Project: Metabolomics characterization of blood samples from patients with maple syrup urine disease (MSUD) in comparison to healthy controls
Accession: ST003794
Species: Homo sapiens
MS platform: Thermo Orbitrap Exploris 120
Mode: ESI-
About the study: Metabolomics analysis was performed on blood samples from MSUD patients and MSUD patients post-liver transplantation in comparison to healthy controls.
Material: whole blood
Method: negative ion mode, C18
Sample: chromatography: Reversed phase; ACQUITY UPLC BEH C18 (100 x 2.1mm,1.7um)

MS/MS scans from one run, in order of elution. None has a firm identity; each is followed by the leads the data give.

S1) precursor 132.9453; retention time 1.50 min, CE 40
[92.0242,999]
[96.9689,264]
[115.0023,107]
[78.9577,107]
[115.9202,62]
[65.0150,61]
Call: Precursor loses HCl to 96.9689.

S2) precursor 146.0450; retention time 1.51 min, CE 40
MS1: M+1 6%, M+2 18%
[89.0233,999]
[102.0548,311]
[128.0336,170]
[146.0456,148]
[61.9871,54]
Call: Ion C5H8NO4-, likely [M-H]- of C5H9NO4; structure open.
Candidates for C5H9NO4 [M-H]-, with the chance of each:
- 0.39 glutamic acid, NC(CCC(=O)O)C(=O)O
- 0.61 other
Annotated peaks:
- 146.0456: precursor
- 128.0336: C5H6NO3- (H2O lost)
- 102.0548: C4H8NO2- (CO2 lost)
- 89.0233: C3H5O3- (C2H3NO lost)

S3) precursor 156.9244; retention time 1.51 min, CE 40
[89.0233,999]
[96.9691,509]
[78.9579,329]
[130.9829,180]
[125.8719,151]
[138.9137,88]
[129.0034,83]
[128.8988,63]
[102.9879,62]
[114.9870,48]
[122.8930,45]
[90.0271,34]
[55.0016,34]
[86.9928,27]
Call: Reads as inorganic or metal-containing ion. The spectrum may be mixed.

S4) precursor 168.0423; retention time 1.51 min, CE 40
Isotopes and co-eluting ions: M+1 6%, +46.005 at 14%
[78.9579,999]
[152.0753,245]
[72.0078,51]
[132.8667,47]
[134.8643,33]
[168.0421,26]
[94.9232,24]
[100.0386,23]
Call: Ion formula probably C4H11NO4P-.
Candidates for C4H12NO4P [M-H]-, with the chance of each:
- 0.41 Demanyl phosphate, CN(C)CCOP(=O)(O)O
- 0.59 other
Annotated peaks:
- 168.0421: precursor
- 78.9579: O3P- (C4H11NO lost)

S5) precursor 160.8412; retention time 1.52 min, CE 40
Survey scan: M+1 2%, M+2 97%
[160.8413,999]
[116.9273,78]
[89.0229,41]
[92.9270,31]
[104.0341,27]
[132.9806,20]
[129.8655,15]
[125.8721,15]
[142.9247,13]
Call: Reads as inorganic or metal-containing ion.

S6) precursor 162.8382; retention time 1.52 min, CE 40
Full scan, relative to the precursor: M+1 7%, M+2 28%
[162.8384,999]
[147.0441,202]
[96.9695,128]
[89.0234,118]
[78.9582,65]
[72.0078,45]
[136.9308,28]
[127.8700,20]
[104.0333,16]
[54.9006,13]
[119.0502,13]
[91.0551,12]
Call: Not annotated.

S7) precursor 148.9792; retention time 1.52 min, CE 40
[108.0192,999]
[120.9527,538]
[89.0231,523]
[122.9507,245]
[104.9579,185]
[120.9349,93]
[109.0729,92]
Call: Unknown. The spectrum may be mixed.

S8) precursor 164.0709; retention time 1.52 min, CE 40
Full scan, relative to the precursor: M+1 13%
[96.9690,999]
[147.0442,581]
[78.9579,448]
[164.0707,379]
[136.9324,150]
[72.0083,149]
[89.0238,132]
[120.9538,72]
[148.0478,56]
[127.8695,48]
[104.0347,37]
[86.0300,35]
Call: The ion is C9H10NO2-. A better scan would help confirm this. Some main peaks are unassigned, so the spectrum may be mixed.

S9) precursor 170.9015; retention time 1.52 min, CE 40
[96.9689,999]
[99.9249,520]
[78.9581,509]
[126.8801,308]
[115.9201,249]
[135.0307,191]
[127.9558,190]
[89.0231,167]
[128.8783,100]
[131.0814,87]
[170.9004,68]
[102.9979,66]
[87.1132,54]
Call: Reads as inorganic or metal-containing ion.

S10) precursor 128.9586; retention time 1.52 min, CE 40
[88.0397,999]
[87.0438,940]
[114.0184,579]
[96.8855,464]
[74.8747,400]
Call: Ion formula probably C3HN2S2-. Some main peaks are unassigned, so the spectrum may be mixed.

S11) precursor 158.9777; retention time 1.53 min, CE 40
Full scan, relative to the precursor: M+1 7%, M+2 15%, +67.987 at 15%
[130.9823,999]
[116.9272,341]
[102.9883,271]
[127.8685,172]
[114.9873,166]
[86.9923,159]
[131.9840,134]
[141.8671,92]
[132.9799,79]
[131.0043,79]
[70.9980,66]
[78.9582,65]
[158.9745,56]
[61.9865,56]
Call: Precursor loses CO to 130.9823, CO2 to 114.9873.

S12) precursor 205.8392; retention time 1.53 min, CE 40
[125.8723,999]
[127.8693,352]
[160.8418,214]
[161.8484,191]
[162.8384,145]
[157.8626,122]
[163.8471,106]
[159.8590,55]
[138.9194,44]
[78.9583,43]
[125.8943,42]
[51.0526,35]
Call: Reads as inorganic or metal-containing ion.

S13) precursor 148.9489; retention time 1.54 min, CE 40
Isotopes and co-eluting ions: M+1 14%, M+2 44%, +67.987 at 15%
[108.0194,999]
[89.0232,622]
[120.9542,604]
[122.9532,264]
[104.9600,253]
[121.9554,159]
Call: Reads as inorganic or metal-containing ion.

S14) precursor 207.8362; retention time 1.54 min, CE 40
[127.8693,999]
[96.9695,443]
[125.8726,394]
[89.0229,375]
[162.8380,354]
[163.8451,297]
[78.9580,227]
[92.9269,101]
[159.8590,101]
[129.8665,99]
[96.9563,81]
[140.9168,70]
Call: Reads as inorganic or metal-containing ion.

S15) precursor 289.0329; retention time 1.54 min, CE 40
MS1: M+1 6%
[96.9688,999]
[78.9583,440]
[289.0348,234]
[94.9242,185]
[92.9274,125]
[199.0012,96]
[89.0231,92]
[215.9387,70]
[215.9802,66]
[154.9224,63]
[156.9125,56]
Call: Tentatively Sedoheptulose 7-phosphate, O=C(CO)C(O)C(O)C(O)C(O)COP(=O)(O)O (C7H15O10P, [M-H]-). A better scan would help confirm this.
Candidates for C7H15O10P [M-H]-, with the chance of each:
- 0.51 Sedoheptulose 7-phosphate, O=C(CO)C(O)C(O)C(O)C(O)COP(=O)(O)O
- 0.04 O=P(O)(O)OCC1OC(O)(CO)C(O)C(O)C1O
- 0.45 other
Annotated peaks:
- 96.9688: H2O4P-
- 89.0231: C3H5O3-
- 78.9583: O3P-

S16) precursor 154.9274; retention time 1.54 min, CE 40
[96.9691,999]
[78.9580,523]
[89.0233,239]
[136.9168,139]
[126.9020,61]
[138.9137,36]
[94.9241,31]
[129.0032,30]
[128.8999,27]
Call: Reads as inorganic or metal-containing ion.

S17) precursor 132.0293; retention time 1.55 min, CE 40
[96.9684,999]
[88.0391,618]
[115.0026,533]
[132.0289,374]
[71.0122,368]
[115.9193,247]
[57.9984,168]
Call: Tentatively Aspartic acid, NC(CC(=O)O)C(=O)O (C4H7NO4, [M-H]-). Some main peaks are unassigned, so the spectrum may be mixed.

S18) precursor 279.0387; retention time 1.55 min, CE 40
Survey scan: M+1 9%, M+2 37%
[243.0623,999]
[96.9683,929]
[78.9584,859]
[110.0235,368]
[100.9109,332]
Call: Ion formula probably C8H12N2O7P-.
Candidates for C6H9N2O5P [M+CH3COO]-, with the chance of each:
- 0.12 Imidazole acetol phosphate, O=C(COP(=O)(O)O)Cc1c[nH]cn1
- 0.88 other
Annotated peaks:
- 110.0235: C5H4NO2-
- 96.9683: H2O4P-
- 78.9584: O3P-

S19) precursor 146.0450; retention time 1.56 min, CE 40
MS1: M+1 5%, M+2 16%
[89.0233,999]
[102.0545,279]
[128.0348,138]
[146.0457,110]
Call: Ion C5H8NO4-, likely [M-H]- of C5H9NO4; structure open.
Candidates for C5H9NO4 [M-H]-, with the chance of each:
- 0.39 glutamic acid, NC(CCC(=O)O)C(=O)O
- 0.61 other
Annotated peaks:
- 146.0457: precursor
- 128.0348: C5H6NO3- (H2O lost)
- 102.0545: C4H8NO2- (CO2 lost)
- 89.0233: C3H5O3- (C2H3NO lost)

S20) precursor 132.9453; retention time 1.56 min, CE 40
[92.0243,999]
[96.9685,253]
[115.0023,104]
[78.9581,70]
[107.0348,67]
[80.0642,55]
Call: Precursor loses HCl to 96.9685.

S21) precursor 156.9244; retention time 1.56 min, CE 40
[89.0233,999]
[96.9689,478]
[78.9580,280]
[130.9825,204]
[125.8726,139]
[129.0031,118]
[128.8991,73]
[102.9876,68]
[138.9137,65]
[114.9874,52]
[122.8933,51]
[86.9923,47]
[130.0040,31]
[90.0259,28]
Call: Reads as inorganic or metal-containing ion. The spectrum may be mixed.

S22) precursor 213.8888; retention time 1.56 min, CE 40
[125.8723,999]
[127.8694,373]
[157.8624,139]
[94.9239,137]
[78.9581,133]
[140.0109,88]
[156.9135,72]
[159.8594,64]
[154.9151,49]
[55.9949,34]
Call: Reads as inorganic or metal-containing ion.

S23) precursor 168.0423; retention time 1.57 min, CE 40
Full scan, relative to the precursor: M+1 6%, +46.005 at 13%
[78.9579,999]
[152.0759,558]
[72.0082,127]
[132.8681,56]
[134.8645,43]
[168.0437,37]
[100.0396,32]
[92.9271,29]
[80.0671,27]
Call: Ion formula probably C4H11NO4P-.
Candidates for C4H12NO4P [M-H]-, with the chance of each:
- 0.41 Demanyl phosphate, CN(C)CCOP(=O)(O)O
- 0.59 other
Annotated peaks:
- 168.0437: precursor
- 78.9579: O3P- (C4H11NO lost)

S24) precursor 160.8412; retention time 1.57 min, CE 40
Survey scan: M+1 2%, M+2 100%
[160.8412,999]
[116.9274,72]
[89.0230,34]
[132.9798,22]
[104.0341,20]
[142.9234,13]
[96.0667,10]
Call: Reads as inorganic or metal-containing ion.

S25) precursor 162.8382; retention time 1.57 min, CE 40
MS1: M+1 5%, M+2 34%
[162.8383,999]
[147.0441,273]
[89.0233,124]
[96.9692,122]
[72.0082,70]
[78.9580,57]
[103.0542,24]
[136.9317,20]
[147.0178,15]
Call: Unassigned.

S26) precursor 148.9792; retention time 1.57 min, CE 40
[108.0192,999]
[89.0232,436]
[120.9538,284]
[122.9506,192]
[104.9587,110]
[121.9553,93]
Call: Not annotated. The spectrum may be mixed.

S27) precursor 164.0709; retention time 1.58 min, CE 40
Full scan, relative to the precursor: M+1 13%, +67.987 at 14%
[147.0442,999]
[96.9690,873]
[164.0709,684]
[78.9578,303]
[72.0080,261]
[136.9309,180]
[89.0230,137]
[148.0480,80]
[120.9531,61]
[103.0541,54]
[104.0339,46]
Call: [M-H]- of C9H11NO2: Phenylalanine, NC(Cc1ccccc1)C(=O)O.

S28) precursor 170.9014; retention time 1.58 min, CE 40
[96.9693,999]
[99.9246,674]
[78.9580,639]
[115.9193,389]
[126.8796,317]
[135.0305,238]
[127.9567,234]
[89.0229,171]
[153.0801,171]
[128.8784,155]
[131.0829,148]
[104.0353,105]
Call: Reads as inorganic or metal-containing ion. The spectrum may be mixed.

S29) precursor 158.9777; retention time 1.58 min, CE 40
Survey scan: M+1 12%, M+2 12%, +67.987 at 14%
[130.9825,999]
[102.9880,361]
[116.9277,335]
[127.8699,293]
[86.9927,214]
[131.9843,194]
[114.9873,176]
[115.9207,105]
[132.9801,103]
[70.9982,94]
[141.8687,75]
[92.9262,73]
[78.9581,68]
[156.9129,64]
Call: Precursor loses CO to 130.9825, CO2 to 114.9873.
